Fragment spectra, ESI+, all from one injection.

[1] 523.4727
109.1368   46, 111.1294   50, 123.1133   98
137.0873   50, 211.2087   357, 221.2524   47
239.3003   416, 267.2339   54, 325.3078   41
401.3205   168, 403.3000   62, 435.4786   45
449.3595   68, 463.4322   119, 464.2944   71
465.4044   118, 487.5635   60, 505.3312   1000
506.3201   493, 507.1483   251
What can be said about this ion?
Ion formula C33H63O4+; adduct and structure open. This scan alone may not settle the call. Retention 2688 s.

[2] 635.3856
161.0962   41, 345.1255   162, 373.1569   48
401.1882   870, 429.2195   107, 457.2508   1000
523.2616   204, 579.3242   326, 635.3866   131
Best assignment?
Losses from the precursor: C4H8 to 579.3242. Tentative formulas, best first: C39H56O5P+ (score 0.29, explains 100%). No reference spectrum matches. Retention 2700 s.

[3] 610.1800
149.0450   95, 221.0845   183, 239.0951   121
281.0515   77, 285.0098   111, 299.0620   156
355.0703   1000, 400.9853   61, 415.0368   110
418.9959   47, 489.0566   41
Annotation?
Reads as siloxane background ion. This scan alone may not settle the call. Confidence 0.70. Retention 2675 s.

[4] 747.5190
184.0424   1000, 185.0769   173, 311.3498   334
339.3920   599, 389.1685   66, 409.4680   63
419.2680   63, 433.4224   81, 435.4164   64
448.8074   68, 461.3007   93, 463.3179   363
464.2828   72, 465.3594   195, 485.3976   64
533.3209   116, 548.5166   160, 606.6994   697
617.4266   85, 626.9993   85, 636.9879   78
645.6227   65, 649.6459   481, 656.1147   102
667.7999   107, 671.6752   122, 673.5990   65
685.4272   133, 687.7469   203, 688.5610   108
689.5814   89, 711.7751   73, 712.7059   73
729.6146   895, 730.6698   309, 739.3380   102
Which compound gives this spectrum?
Tentative composition C40H76O10P+. This scan alone may not settle the call. Retention 2696 s.

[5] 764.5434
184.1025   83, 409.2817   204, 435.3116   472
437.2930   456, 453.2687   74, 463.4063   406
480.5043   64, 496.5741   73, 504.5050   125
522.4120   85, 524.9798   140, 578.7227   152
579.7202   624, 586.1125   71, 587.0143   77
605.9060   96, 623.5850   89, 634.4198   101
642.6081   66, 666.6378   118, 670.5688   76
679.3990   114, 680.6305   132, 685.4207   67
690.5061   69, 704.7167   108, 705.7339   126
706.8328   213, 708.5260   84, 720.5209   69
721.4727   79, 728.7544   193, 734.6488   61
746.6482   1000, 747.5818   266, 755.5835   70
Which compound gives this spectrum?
Tentative composition C40H79NO10P+. Much of the strong signal is not assigned to this ion. Retention 2683 s.

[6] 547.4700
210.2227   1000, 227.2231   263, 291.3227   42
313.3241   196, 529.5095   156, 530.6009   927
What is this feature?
Tentative composition C35H63O4+. This scan alone may not settle the call. Much of the strong signal is not assigned to this ion. Retention 2687 s.

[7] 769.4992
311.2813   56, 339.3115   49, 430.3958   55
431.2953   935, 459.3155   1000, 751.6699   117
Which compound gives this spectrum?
Tentative composition C40H75NaO10P+. Another ion of the same compound would help confirm this. Retention 2685 s.

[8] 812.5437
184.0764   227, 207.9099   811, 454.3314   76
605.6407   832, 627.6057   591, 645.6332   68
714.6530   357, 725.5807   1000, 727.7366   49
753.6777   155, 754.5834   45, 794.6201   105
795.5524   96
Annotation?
Tentative composition C44H79NO10P+. Much of the strong signal is not assigned to this ion. Retention 2692 s.

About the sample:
Species: Homo sapiens
Acquired on: LTQ Orbitrap Velos
Study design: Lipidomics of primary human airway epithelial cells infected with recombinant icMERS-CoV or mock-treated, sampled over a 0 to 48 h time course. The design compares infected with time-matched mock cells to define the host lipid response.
Time: 36 h
Extract: MPLEx chloroform/methanol, lipid phase
Material: primary human airway epithelial cells
Method: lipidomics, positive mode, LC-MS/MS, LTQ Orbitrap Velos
Treatment: icMERS-CoV infection
Title: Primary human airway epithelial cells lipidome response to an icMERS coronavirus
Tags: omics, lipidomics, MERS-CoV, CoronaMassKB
